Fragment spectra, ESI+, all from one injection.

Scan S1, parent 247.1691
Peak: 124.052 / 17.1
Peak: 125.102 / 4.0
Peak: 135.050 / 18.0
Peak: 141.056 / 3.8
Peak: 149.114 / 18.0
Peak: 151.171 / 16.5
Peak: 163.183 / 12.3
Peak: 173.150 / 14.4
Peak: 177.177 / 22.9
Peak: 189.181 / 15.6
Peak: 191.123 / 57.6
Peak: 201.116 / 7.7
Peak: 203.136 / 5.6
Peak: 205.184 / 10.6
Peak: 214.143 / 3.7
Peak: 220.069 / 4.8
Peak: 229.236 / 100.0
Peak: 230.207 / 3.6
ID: Ion formula C16H23O2+; adduct and structure open. A better scan would help confirm this. Some main peaks are unassigned, so the spectrum may be mixed. Elutes at 699 s.

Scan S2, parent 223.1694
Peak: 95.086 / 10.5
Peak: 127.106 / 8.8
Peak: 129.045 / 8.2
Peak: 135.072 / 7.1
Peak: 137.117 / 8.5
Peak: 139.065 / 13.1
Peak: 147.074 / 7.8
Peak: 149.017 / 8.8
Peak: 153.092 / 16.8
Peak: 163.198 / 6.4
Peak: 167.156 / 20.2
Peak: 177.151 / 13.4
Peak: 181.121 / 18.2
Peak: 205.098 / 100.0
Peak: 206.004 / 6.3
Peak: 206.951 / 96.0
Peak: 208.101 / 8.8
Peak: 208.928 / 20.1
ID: Likely siloxane background ion. A better scan would help confirm this. Elutes at 676 s.

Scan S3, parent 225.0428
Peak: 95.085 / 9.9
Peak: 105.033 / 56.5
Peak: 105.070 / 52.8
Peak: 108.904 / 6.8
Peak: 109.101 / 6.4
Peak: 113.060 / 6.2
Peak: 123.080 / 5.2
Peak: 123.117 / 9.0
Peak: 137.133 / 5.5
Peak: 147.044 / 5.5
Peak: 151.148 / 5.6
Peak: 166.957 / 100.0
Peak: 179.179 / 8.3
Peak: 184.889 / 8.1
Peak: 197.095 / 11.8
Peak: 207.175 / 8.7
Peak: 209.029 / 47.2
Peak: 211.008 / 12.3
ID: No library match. No formula scored well. Low-mass fragments fit 113.060 C6H9O2+, 105.070 C8H9+. Elutes at 671 s.

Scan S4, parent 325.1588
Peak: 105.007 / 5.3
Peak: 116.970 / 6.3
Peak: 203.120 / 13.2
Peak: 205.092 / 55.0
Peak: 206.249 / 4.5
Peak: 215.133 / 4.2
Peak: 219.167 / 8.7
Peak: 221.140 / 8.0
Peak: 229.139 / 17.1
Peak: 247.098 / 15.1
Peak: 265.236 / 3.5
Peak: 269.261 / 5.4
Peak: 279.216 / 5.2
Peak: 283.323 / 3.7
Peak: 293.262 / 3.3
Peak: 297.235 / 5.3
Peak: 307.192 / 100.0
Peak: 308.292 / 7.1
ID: Ion formula C24H21O+; adduct and structure open. A better scan would help confirm this. Some main peaks are unassigned, so the spectrum may be mixed. Elutes at 727 s.

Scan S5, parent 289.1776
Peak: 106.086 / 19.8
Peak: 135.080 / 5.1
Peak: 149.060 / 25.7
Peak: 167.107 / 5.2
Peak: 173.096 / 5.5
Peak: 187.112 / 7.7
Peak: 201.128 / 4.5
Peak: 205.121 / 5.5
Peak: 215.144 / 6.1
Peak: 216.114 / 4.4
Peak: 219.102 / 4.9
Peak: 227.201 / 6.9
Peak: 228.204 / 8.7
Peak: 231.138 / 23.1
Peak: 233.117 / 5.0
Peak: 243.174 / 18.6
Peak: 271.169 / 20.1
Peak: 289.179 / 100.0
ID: Best ion formula, uncertain: C18H25O3+. Elutes at 645 s.
Annotated peaks: 289.179 precursor; 271.169 C18H23O2+; 243.174 C17H23O+; 233.117 C14H17O3+; 231.138 C15H19O2+; 219.102 C13H15O3+; 216.114 C14H16O2+•; 215.144 C15H19O+; 201.128 C14H17O+; 187.112 C13H15O+; 173.096 C12H13O+; 167.107 C10H15O2+; 149.060 C9H9O2+; 135.080 C9H11O+

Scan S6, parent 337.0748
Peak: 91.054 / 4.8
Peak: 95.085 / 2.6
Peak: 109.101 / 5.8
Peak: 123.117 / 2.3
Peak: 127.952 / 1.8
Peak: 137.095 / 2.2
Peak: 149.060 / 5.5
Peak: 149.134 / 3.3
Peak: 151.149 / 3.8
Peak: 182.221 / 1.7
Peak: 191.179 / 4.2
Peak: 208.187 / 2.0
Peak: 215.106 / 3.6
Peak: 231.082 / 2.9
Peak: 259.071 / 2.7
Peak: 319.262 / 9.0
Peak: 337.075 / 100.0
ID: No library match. No formula scored well. Low-mass fragments fit 109.101 C8H13+, 95.085 C7H11+, 91.054 C7H7+. Elutes at 733 s.

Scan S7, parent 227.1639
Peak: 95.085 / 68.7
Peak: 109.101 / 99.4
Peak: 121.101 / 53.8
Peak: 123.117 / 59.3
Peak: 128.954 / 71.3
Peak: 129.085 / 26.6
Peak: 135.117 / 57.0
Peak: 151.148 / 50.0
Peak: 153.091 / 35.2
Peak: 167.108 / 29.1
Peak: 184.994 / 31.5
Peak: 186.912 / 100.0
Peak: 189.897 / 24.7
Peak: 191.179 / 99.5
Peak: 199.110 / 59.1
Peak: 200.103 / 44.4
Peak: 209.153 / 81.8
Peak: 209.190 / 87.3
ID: Best ion formula, uncertain: C13H23O3+. Elutes at 626 s.

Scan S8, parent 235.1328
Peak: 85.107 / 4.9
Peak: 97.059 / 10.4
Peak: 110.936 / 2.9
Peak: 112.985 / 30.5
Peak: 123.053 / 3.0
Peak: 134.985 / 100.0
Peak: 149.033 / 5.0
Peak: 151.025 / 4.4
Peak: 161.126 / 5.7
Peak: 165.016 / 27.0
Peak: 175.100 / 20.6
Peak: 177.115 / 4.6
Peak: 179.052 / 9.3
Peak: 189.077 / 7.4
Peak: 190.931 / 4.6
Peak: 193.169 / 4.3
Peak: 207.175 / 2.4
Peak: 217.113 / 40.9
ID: Ion formula C14H19O3+; adduct and structure open. A better scan would help confirm this. Some main peaks are unassigned, so the spectrum may be mixed. Elutes at 677 s.

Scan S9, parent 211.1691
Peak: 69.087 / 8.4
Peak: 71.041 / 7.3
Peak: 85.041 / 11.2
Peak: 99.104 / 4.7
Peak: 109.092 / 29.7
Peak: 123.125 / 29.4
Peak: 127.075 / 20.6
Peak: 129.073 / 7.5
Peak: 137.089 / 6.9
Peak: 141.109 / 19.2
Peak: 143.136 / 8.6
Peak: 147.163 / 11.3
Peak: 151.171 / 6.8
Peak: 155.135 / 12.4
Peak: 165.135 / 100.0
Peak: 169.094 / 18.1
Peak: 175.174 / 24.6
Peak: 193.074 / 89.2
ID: Best ion formula, uncertain: C13H23O2+. Some main peaks are unassigned, so the spectrum may be mixed. Elutes at 736 s.

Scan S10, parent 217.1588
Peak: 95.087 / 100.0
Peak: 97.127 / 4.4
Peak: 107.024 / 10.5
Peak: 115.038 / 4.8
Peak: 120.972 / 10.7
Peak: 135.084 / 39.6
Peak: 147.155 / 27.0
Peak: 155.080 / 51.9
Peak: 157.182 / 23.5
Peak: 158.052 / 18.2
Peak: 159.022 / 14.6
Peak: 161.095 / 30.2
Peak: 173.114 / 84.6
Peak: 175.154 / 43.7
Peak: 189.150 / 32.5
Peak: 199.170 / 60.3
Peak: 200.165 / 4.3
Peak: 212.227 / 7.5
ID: Ion formula C15H21O+; adduct and structure open. A better scan would help confirm this. Some main peaks are unassigned, so the spectrum may be mixed. Elutes at 721 s.

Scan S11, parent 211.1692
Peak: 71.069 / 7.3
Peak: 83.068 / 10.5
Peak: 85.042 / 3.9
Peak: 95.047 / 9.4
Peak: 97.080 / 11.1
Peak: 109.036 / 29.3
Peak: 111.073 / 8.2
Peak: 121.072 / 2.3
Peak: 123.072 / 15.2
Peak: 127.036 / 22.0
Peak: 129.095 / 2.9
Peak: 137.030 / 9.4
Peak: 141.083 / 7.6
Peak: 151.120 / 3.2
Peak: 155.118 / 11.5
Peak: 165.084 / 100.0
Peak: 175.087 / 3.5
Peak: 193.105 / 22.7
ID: Ion formula C13H23O2+; adduct and structure open. A better scan would help confirm this. Some main peaks are unassigned, so the spectrum may be mixed. Elutes at 667 s.

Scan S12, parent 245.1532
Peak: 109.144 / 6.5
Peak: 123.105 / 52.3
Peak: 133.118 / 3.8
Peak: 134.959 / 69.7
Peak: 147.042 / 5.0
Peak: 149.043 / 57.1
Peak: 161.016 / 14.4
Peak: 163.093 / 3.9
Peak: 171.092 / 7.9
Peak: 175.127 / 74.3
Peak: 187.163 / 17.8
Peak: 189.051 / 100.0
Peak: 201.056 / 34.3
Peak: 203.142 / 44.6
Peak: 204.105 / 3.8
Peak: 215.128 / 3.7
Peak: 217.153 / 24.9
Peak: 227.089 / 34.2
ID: Ion formula C16H21O2+; adduct and structure open. A better scan would help confirm this. Some main peaks are unassigned, so the spectrum may be mixed. Elutes at 637 s.

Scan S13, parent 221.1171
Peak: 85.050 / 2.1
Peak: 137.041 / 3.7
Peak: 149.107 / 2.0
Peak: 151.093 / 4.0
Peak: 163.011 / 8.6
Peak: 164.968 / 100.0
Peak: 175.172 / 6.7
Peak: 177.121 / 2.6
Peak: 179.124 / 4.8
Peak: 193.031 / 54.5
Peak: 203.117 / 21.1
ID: Ion formula C13H17O3+; adduct and structure open. A better scan would help confirm this. Some main peaks are unassigned, so the spectrum may be mixed. Elutes at 649 s.

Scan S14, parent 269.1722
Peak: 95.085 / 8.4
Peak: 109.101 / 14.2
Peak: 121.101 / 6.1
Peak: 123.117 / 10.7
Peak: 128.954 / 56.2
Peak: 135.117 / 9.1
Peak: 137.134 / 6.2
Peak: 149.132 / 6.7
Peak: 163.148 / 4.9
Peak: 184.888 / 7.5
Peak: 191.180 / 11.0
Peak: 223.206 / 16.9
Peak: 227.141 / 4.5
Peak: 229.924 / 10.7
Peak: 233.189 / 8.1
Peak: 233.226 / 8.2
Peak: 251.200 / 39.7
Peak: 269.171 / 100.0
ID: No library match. No formula scored well. Low-mass fragments fit 163.148 C12H19+. Elutes at 637 s.

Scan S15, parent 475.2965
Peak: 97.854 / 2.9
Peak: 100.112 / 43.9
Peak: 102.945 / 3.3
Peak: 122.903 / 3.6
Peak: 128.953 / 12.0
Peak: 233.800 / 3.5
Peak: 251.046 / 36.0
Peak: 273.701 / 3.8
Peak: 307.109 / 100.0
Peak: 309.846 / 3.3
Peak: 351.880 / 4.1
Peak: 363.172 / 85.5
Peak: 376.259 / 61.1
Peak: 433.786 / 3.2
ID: [M+H]+ of C28H43O4P; best candidate, uncertain: bis(2,4-ditert-butylphenyl) hydrogen phosphate, CC(C)(C)c1ccc(OP(=O)(O)Oc2ccc(C(C)(C)C)cc2C(C)(C)C)c(C(C)(C)C)c1. A better scan would help confirm this. Elutes at 618 s.
Annotated peaks: 363.172 C20H28O4P+; 307.109 C16H20O4P+; 251.046 C12H12O4P+
Ranked candidates for C28H43O4P [M+H]+: bis(2,4-ditert-butylphenyl) hydrogen phosphate, CC(C)(C)c1ccc(OP(=O)(O)Oc2ccc(C(C)(C)C)cc2C(C)(C)C)c(C(C)(C)C)c1 0.63; not listed 0.37

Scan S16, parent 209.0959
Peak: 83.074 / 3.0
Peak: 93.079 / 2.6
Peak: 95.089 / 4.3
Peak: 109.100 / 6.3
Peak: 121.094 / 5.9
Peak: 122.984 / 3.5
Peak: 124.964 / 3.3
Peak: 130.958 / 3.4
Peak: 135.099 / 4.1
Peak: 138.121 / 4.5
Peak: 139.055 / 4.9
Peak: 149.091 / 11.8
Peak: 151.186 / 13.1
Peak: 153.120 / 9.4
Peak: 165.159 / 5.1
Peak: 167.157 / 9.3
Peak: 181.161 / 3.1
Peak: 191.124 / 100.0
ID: Ion formula C15H13O+; adduct and structure open. A better scan would help confirm this. Some main peaks are unassigned, so the spectrum may be mixed. Elutes at 655 s.

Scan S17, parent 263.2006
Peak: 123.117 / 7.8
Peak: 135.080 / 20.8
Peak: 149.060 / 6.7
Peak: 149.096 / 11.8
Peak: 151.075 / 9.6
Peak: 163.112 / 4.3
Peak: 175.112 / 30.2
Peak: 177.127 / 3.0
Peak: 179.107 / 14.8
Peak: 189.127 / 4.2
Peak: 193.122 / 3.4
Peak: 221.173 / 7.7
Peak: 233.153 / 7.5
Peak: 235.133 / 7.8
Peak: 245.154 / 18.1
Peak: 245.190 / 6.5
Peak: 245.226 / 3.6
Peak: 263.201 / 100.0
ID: Best ion formula, uncertain: C17H27O2+. Elutes at 685 s.
Annotated peaks: 263.201 precursor; 245.190 C17H25O+; 233.153 C15H21O2+; 193.122 C12H17O2+; 189.127 C13H17O+; 179.107 C11H15O2+; 177.127 C12H17O+; 175.112 C12H15O+; 163.112 C11H15O+; 151.075 C9H11O2+; 149.096 C10H13O+; 149.060 C9H9O2+; 135.080 C9H11O+; 123.117 C9H15+

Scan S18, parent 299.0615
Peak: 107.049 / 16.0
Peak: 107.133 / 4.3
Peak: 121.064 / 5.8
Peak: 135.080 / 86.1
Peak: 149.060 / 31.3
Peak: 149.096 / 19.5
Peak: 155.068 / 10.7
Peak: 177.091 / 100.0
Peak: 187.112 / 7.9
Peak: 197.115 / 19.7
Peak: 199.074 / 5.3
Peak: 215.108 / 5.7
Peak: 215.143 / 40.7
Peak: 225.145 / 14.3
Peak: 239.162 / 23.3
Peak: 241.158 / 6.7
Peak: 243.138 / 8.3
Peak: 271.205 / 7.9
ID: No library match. No formula scored well. Elutes at 734 s.

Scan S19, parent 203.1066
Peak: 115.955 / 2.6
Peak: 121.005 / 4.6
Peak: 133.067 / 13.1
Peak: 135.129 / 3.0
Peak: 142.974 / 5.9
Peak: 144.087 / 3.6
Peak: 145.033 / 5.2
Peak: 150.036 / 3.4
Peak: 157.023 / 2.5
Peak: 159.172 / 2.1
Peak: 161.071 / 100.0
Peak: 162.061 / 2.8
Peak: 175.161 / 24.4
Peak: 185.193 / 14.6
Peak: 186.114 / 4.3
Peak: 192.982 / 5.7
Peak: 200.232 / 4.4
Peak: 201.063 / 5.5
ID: Ion formula C13H15O2+; adduct and structure open. A better scan would help confirm this. Some main peaks are unassigned, so the spectrum may be mixed. Elutes at 725 s.

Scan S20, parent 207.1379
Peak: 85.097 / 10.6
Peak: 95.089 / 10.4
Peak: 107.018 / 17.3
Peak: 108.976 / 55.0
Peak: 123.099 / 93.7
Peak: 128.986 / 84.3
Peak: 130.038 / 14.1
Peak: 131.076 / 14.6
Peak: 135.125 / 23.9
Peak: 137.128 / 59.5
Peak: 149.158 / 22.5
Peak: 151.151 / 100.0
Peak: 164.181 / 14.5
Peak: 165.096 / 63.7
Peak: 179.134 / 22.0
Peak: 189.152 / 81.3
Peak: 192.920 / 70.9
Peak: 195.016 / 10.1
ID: Ion formula C13H19O2+; adduct and structure open. A better scan would help confirm this. Some main peaks are unassigned, so the spectrum may be mixed. Elutes at 726 s.

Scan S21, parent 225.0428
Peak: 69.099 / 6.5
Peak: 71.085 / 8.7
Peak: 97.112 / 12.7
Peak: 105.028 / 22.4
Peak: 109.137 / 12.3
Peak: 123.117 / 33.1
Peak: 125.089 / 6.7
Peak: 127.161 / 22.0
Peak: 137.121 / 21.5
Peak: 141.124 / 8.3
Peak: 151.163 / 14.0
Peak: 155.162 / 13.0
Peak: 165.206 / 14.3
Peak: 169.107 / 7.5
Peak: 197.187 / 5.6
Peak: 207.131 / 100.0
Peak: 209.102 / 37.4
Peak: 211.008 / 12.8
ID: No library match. No formula scored well. Low-mass fragments fit 71.085 C5H11+. Elutes at 730 s.

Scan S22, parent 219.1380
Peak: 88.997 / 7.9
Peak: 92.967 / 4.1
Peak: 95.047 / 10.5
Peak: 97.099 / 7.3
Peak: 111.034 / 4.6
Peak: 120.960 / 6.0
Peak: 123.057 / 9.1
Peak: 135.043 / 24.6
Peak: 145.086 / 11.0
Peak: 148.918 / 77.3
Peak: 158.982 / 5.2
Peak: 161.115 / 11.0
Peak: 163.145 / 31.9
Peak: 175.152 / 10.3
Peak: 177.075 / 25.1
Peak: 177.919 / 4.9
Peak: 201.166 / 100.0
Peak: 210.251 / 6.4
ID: Ion formula C14H19O2+; adduct and structure open. A better scan would help confirm this. Some main peaks are unassigned, so the spectrum may be mixed. Elutes at 685 s.

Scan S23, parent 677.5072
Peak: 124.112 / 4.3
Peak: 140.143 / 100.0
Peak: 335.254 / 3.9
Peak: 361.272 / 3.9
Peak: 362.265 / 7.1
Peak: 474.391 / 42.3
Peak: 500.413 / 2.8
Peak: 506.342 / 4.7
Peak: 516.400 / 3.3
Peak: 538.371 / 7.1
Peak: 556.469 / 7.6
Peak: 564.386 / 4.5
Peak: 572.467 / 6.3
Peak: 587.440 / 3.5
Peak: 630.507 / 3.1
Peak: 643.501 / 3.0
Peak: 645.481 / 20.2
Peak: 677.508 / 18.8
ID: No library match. Candidate ion formulas, none certain: C37H70N2NaO7+ (score 0.10, explains 90%). Losses from the precursor: CH4O to 645.481. Low-mass fragments fit 140.143 C9H18N+. Elutes at 689 s.

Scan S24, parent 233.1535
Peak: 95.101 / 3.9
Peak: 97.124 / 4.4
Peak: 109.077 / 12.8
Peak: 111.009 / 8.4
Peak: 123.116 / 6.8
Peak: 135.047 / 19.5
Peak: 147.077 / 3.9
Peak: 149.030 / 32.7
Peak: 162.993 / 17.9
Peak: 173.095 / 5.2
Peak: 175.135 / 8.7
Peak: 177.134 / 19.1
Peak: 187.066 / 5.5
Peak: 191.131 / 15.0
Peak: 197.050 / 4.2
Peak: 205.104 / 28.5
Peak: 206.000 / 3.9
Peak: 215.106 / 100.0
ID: Ion formula C15H21O2+; adduct and structure open. A better scan would help confirm this. Some main peaks are unassigned, so the spectrum may be mixed. Elutes at 691 s.

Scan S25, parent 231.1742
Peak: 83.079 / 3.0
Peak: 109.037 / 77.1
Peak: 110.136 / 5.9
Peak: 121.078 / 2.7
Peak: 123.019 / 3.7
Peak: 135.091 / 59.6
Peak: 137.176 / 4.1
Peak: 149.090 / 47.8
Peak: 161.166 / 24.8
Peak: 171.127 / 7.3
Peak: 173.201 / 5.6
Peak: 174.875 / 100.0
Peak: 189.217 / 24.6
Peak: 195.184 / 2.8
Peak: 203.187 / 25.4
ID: Ion formula C16H23O+; adduct and structure open. A better scan would help confirm this. Some main peaks are unassigned, so the spectrum may be mixed. Elutes at 681 s.

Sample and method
Organism: Homo sapiens
Mass spectrometer: LTQ Orbitrap Velos
Study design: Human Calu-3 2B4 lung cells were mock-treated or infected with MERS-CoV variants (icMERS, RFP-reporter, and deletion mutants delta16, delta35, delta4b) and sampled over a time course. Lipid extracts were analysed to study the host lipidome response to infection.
Material: Calu-3 2B4 cells
Method: lipidomics, positive mode
Time: 0 hours
Treatment: MERS-CoV delta16 mutant infection
Dataset: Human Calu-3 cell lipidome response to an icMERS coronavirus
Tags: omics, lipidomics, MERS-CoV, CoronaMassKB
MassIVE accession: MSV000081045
